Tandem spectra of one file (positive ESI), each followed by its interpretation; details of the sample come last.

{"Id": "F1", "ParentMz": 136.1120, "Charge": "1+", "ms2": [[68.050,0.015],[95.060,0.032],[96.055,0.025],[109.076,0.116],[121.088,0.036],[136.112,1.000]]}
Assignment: Ion formula C9H14N+; adduct and structure open. Eluted at 9.3 min.

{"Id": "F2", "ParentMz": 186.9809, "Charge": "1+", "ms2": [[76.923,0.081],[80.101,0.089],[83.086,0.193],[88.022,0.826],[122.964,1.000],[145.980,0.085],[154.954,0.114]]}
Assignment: Reads as inorganic or metal-containing ion. This scan alone may not settle the call. Eluted at 9.3 min.

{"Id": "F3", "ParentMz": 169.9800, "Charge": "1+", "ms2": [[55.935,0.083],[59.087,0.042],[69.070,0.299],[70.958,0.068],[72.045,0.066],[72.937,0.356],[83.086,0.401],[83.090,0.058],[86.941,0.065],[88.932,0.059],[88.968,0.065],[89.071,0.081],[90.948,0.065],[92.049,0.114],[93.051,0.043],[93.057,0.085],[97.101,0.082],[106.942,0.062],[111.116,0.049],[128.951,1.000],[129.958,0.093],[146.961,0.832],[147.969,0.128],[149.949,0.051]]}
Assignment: Reads as inorganic or metal-containing ion. Eluted at 9.4 min.

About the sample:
Instrument: Q Exactive
Sample: run type: blank; method: C18 positive mode Q Exactive
Dataset: ONR Primary - Human-Plasma
Keywords: GNPS, metabolomics, sleep, humans
